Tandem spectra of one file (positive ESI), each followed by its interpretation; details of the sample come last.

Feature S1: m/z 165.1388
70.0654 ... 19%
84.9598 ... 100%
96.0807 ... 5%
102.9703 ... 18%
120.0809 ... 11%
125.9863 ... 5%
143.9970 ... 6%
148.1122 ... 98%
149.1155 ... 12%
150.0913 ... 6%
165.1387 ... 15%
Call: Ion formula C10H17N2+; adduct and structure open. Elutes at 1.1 min.

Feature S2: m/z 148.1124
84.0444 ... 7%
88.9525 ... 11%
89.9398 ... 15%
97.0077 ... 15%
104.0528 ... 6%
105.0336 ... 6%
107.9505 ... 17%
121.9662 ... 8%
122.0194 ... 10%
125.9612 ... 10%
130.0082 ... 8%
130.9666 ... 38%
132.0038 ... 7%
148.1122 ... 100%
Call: No annotation. Elutes at 1.1 min.

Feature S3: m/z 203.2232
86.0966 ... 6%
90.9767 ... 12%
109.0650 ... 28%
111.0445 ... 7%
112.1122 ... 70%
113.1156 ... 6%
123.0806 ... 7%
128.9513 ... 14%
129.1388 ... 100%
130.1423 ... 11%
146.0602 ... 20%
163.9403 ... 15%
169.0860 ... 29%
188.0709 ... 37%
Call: Ion formula probably C10H27N4+. The call may need more than this one scan. Much of the strong signal is not assigned to this ion. Elutes at 1.2 min.

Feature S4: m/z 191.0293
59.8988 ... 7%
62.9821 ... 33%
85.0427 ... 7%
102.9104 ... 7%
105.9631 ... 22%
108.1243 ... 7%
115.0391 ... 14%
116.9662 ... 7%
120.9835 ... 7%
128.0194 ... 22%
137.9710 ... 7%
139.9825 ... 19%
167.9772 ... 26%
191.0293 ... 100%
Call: Reads as inorganic or metal-containing ion. Estimated probability 0.65. Elutes at 1.7 min.

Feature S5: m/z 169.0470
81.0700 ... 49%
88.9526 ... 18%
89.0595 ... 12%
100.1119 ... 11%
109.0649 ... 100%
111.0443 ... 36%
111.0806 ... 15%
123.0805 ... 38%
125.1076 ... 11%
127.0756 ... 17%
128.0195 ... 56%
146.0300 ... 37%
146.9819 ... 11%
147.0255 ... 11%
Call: Ion formula C6H10NaO4+; adduct and structure open. Another ion of the same compound would help confirm this. Much of the strong signal is not assigned to this ion. Elutes at 1.7 min.

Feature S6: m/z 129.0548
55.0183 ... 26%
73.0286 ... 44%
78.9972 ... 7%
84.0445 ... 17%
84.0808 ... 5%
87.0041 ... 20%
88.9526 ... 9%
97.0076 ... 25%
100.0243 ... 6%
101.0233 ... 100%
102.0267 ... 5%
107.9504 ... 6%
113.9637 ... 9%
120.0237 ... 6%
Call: Ion formula probably C6H9O3+. Another ion of the same compound would help confirm this. Estimated probability 0.87. Elutes at 1.8 min.
Peak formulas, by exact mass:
- 55.0183 = C3H3O+ (loss of C3H6O2)
- 73.0286 = C3H5O2+ (loss of C3H4O)
- 101.0233 = C4H5O3+ (loss of C2H4)

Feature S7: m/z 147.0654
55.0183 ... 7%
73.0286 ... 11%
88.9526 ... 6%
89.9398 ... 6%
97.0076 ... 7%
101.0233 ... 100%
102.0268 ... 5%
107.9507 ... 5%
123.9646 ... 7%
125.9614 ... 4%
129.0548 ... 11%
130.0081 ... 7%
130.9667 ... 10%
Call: Likely 4-Ethoxy-4-oxobutanoic acid, CCOC(=O)CCC(=O)O (C6H10O4, [M+H]+). Estimated probability 0.71. Elutes at 1.8 min.
Structure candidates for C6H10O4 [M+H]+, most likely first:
- 4-Ethoxy-4-oxobutanoic acid, CCOC(=O)CCC(=O)O, p=0.71
- other, p=0.29
Peak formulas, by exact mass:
- 55.0183 = C3H3O+ (loss of C3H8O3)
- 73.0286 = C3H5O2+ (loss of C3H6O2)
- 101.0233 = C4H5O3+ (loss of C2H6O)
- 129.0548 = C6H9O3+ (loss of H2O)

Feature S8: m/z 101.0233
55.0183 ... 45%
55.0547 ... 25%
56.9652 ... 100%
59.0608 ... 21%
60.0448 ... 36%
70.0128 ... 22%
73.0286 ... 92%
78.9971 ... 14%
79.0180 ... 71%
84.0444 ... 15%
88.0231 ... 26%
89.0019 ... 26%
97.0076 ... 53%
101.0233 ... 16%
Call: Ion formula C4H5O3+; adduct and structure open. May be an in-source fragment. Much of the strong signal is not assigned to this ion. Elutes at 1.9 min.

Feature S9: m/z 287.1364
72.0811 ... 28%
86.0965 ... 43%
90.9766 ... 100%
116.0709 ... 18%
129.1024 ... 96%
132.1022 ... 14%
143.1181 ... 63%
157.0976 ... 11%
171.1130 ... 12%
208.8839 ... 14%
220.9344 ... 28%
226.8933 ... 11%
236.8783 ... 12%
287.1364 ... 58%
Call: Ion formula C14H20N2NaO3+; adduct and structure open. Likely class: Carboxylic acids and derivatives. Another ion of the same compound would help confirm this. Estimated probability 0.98. Elutes at 2.0 min.
Peak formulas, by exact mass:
- 72.0811 = C4H10N+
- 86.0965 = C5H12N+
- 116.0709 = C5H10NO2+
- 129.1024 = C6H13N2O+
- 132.1022 = C6H14NO2+
- 143.1181 = C7H15N2O+
- 157.0976 = C7H13N2O2+
- 171.1130 = C8H15N2O2+
- 287.1364 = C14H20N2NaO3+ precursor

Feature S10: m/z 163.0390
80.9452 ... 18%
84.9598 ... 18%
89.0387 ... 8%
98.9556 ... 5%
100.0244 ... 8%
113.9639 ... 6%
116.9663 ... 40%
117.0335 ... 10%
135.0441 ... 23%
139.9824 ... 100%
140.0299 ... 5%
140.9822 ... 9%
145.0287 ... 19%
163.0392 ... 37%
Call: Ion formula probably C9H7O3+. Much of the strong signal is not assigned to this ion. Elutes at 2.2 min.

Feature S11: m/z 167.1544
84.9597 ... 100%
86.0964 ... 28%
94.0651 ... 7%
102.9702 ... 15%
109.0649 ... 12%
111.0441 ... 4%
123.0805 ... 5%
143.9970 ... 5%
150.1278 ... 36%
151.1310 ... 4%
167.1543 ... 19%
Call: Ion formula C10H19N2+; adduct and structure open. Much of the strong signal is not assigned to this ion. Elutes at 2.3 min.

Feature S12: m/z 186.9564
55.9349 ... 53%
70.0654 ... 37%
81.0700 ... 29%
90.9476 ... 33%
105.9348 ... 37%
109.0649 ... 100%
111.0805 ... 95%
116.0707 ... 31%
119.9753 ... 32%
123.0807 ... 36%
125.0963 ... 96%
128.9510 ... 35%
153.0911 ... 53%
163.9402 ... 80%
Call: Not annotated. Elutes at 2.3 min.

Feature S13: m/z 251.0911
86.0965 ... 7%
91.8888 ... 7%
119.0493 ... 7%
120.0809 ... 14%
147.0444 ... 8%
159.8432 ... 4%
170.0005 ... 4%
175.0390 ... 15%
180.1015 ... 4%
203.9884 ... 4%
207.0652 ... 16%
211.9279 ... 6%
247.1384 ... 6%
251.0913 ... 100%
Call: Neutral losses: C5H8O4 to 119.0493. Small ions: 120.0809 C8H10N+, 86.0965 C5H12N+. Elutes at 2.4 min.

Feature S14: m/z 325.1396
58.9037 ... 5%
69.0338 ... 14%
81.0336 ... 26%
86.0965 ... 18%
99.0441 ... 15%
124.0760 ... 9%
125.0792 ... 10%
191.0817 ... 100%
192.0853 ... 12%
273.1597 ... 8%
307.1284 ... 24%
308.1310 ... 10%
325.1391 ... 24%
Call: Likely Quinoxalinedione + 2Methyl +, Cc1cc2[nH]c(=O)c(=O)n(CC(O)C(O)C(O)CO)c2cc1C (C15H20N2O6, [M+H]+). Likely class: Diazanaphthalenes. Estimated probability 0.80. Elutes at 2.4 min.
Structure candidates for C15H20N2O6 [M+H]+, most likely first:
- Quinoxalinedione + 2Methyl +, Cc1cc2[nH]c(=O)c(=O)n(CC(O)C(O)C(O)CO)c2cc1C, p=0.80
- other, p=0.20
Peak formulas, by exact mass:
- 69.0338 = C4H5O+
- 81.0336 = C5H5O+
- 86.0965 = C5H12N+
- 99.0441 = C5H7O2+
- 124.0760 = C7H10NO+
- 191.0817 = C10H11N2O2+
- 307.1284 = C15H19N2O5+ (loss of H2O)
- 325.1391 = C15H21N2O6+ precursor

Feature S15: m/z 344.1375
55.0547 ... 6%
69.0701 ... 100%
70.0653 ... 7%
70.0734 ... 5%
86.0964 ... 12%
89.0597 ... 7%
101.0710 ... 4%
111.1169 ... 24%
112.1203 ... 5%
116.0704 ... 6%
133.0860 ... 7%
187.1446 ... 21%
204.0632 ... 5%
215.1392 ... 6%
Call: Ion C12H26NO8S+, likely [M+NH4]+ of C12H22O8S; structure open. Another ion of the same compound would help confirm this. Estimated probability 0.74. Elutes at 2.5 min.
Peak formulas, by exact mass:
- 55.0547 = C4H7+
- 69.0701 = C5H9+
- 89.0597 = C4H9O2+
- 111.1169 = C8H15+
- 133.0860 = C6H13O3+

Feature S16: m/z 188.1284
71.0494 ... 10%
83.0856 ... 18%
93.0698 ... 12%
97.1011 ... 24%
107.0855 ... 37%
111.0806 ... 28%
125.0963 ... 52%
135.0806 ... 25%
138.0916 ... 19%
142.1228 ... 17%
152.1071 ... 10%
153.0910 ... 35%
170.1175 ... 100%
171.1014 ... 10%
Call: [M+H]+ of C9H17NO3; best candidate, uncertain: 9-amino-9-oxononanoic acid, NC(=O)CCCCCCCC(=O)O. Likely class: Fatty Acyls. Estimated probability 0.50. Elutes at 2.5 min.
Structure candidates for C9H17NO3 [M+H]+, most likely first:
- 9-amino-9-oxononanoic acid, NC(=O)CCCCCCCC(=O)O, p=0.50
- 8-amino-7-oxononanoic acid, CC(N)C(=O)CCCCCC(=O)O, p=0.07
- 8-amino-2-methyl-8-oxooctanoic acid, CC(CCCCCC(N)=O)C(=O)O, p=0.05
- other, p=0.38
Peak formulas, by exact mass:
- 71.0494 = C4H7O+
- 83.0856 = C6H11+
- 93.0698 = C7H9+ (loss of C2H9NO3)
- 97.1011 = C7H13+ (loss of C2H5NO3)
- 107.0855 = C8H11+ (loss of CH7NO3)
- 111.0806 = C7H11O+ (loss of C2H7NO2)
- 125.0963 = C8H13O+ (loss of CH5NO2)
- 135.0806 = C9H11O+ (loss of 2 H2O + NH3)
- 138.0916 = C8H12NO+ (loss of CH6O2)
- 142.1228 = C8H16NO+ (loss of CH2O2)
- 152.1071 = C9H14NO+ (loss of 2 H2O)
- 153.0910 = C9H13O2+ (loss of H2O + NH3)
- 170.1175 = C9H16NO2+ (loss of H2O)
- 171.1014 = C9H15O3+ (loss of NH3)

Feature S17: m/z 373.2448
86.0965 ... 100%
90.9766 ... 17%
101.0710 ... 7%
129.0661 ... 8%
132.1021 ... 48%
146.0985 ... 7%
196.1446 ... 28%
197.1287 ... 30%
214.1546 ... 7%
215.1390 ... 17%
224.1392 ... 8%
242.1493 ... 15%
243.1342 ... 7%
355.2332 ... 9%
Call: Tentatively Gln-Leu-Ile, CCC(C)C(NC(=O)C(CC(C)C)NC(=O)C(N)CCC(N)=O)C(=O)O or a related isomer (C17H32N4O5, [M+H]+). Estimated probability 0.51. Elutes at 2.6 min.
Peak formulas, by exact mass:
- 86.0965 = C5H12N+
- 101.0710 = C4H9N2O+
- 129.0661 = C5H9N2O2+
- 132.1021 = C6H14NO2+
- 196.1446 = C10H18N3O+
- 197.1287 = C10H17N2O2+
- 214.1546 = C10H20N3O2+
- 215.1390 = C10H19N2O3+
- 224.1392 = C11H18N3O2+
- 242.1493 = C11H20N3O3+
- 243.1342 = C11H19N2O4+
- 355.2332 = C17H31N4O4+ (loss of H2O)

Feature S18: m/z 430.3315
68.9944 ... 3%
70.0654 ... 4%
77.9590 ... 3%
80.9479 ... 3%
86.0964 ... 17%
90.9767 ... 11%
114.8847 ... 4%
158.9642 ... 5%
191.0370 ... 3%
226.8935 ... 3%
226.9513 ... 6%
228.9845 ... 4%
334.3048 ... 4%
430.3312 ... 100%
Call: Ion formula probably C27H44NO3+. Elutes at 2.6 min.

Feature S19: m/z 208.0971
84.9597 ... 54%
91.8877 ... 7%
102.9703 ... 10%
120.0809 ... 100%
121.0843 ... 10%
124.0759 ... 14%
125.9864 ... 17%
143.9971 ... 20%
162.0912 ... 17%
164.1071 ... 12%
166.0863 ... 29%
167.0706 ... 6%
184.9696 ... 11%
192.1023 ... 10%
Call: Likely N-acetylphenylalanine, CC(=O)NC(Cc1ccccc1)C(=O)O (C11H13NO3, [M+H]+). Likely class: Carboxylic acids and derivatives. Estimated probability 0.90. Elutes at 2.7 min.
Structure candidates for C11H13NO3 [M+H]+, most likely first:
- N-acetylphenylalanine, CC(=O)NC(Cc1ccccc1)C(=O)O, p=0.90
- other, p=0.10
Peak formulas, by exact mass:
- 120.0809 = C8H10N+ phenylalanine immonium
- 124.0759 = C7H10NO+ (loss of C4H4O2)
- 162.0912 = C10H12NO+ (loss of CH2O2)
- 164.1071 = C10H14NO+ (loss of CO2)
- 166.0863 = C9H12NO2+ (loss of C2H2O)
- 167.0706 = C9H11O3+ (loss of C2H3N)

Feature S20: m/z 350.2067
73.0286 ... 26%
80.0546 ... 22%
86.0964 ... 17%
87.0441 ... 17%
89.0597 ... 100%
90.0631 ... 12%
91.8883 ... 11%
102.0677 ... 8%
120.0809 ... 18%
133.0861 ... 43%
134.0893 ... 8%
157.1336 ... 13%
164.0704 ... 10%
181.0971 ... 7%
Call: Ion formula probably C18H28N3O4+. This scan alone may not settle the call. Estimated probability 0.71. Elutes at 2.9 min.
Structure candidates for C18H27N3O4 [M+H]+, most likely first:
- Ala-Leu-Phe, CC(C)CC(NC(=O)C(C)N)C(=O)NC(Cc1ccccc1)C(=O)O, p=0.25
- Ala-Ile-Phe, CCC(C)C(NC(=O)C(C)N)C(=O)NC(Cc1ccccc1)C(=O)O, p=0.03
- other, p=0.72
Peak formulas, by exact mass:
- 73.0286 = C3H5O2+
- 86.0964 = C5H12N+
- 87.0441 = C4H7O2+
- 120.0809 = C8H10N+
- 157.1336 = C8H17N2O+
- 164.0704 = C9H10NO2+
- 181.0971 = C9H13N2O2+

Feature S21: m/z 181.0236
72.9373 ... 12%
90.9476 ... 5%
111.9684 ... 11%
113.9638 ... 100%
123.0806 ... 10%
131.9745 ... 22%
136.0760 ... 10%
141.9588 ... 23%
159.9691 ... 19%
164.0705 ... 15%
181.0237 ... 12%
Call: Reads as inorganic or metal-containing ion. Estimated probability 0.80. Elutes at 2.9 min.

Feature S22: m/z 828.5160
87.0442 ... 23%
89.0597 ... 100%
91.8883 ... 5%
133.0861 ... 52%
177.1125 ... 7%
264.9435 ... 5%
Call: [M+NH4]+ of C36H74O19; best candidate, uncertain: OCCOCCOCCOCCOCCOCCOCCOCCOCCOCCOCCOCCOCCOCCOCCOCCOCCOCCO. Likely class: Organooxygen compounds. Estimated probability 0.68. Elutes at 3.0 min.
Structure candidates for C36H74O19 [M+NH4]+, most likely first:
- OCCOCCOCCOCCOCCOCCOCCOCCOCCOCCOCCOCCOCCOCCOCCOCCOCCOCCO, p=0.68
- other, p=0.32
Peak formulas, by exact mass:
- 87.0442 = C4H7O2+
- 89.0597 = C4H9O2+
- 133.0861 = C6H13O3+
- 177.1125 = C8H17O4+

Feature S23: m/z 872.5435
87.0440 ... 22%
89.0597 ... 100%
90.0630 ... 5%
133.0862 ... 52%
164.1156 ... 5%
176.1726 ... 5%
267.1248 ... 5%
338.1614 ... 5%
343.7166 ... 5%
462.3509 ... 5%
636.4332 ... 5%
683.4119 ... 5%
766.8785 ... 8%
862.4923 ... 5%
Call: [M+NH4]+ of C38H78O20; best candidate, uncertain: OCCOCCOCCOCCOCCOCCOCCOCCOCCOCCOCCOCCOCCOCCOCCOCCOCCOCCOCCO. Likely class: Organooxygen compounds. Estimated probability 0.70. Elutes at 3.1 min.
Structure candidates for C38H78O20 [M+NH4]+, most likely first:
- OCCOCCOCCOCCOCCOCCOCCOCCOCCOCCOCCOCCOCCOCCOCCOCCOCCOCCOCCO, p=0.70
- other, p=0.30
Peak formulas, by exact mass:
- 87.0440 = C4H7O2+
- 89.0597 = C4H9O2+
- 133.0862 = C6H13O3+

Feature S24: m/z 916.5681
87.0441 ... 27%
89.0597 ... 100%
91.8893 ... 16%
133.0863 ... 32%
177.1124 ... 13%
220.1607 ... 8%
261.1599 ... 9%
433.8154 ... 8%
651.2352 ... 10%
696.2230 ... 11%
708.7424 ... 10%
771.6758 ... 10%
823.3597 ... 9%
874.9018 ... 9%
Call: Small ions: 133.0863 C6H13O3+, 89.0597 C4H9O2+, 87.0441 C4H7O2+. Elutes at 3.1 min.

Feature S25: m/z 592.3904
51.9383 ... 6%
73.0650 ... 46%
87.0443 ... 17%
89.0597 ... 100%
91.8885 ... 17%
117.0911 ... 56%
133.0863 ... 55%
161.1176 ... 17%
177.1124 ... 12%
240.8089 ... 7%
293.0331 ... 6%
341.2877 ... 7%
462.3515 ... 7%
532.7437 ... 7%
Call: [M+NH4]+ of C26H54O13; best candidate, uncertain: CCOCCOCCOCCOCCOCCOCCOCCOCCOCCOCCOCCOCCO. Likely class: Organooxygen compounds. Estimated probability 0.60. Elutes at 3.1 min.
Structure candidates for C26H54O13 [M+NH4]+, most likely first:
- CCOCCOCCOCCOCCOCCOCCOCCOCCOCCOCCOCCOCCO, p=0.60
- other, p=0.40
Peak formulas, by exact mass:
- 73.0650 = C4H9O+
- 87.0443 = C4H7O2+
- 89.0597 = C4H9O2+
- 117.0911 = C6H13O2+
- 133.0863 = C6H13O3+
- 161.1176 = C8H17O3+
- 177.1124 = C8H17O4+

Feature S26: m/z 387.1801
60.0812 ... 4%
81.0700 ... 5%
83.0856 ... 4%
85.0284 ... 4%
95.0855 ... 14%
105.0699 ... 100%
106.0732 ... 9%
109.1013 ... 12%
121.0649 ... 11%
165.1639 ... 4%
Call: [M+H]+ of C22H26O6; best candidate, uncertain: Cc1ccc(C2OC3COC(c4ccc(C)cc4)OC3C(C(O)CO)O2)cc1. Estimated probability 0.61. Elutes at 4.3 min.
Structure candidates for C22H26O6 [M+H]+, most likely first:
- Cc1ccc(C2OC3COC(c4ccc(C)cc4)OC3C(C(O)CO)O2)cc1, p=0.61
- Cc1ccccc1C1OC2COC(c3ccccc3C)OC2C(C(O)CO)O1, p=0.03
- other, p=0.36
Peak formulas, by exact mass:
- 81.0700 = C6H9+
- 83.0856 = C6H11+
- 85.0284 = C4H5O2+
- 95.0855 = C7H11+
- 105.0699 = C8H9+
- 109.1013 = C8H13+
- 121.0649 = C8H9O+
- 165.1639 = C12H21+

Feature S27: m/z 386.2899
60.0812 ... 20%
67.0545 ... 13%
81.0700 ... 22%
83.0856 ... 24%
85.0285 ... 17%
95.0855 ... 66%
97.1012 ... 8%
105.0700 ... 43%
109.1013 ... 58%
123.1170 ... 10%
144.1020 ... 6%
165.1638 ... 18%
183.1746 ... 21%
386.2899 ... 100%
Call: Tentatively the lipid CAR 14:1;O (C21H39NO5, [M+H]+). Estimated probability 0.52. Elutes at 4.3 min.
Peak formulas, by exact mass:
- 60.0812 = C3H10N+
- 67.0545 = C5H7+
- 81.0700 = C6H9+
- 83.0856 = C6H11+
- 85.0285 = C4H5O2+
- 95.0855 = C7H11+
- 97.1012 = C7H13+
- 105.0700 = C8H9+
- 109.1013 = C8H13+
- 123.1170 = C9H15+
- 144.1020 = C7H14NO2+
- 165.1638 = C12H21+
- 183.1746 = C12H23O+
- 386.2899 = C21H40NO5+ precursor

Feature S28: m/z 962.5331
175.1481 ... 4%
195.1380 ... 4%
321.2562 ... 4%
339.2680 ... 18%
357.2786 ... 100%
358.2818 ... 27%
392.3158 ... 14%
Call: Likely CC(CCC(=O)O)C1CCC2C3CCC4CC(OS(=O)(=O)O)CCC4(C)C3CC(O)C12C or a close isomer (C24H40O7S, [2M+NH4]+). Likely class: Steroids and steroid derivatives. Another ion of the same compound would help confirm this. Estimated probability 0.77. Elutes at 4.3 min.
Peak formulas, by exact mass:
- 175.1481 = C13H19+
- 195.1380 = C12H19O2+
- 339.2680 = C24H35O+
- 357.2786 = C24H37O2+
- 392.3158 = C24H42NO3+

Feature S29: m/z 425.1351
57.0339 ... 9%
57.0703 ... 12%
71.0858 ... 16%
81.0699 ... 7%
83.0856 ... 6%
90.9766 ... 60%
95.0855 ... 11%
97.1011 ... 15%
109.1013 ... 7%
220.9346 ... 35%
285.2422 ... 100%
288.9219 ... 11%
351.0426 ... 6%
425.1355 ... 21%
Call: Ion formula probably C22H26KO6+. Another ion of the same compound would help confirm this. Much of the strong signal is not assigned to this ion. Elutes at 4.6 min.

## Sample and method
Organism: Homo sapiens
Instrument: Q Exactive
Preparation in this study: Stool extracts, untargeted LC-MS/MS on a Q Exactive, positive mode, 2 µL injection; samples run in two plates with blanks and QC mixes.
Clinical group: schizophrenia
Method: positive mode, Q Exactive
Material: stool
Dataset: Schizophrenia and aging study
Accession: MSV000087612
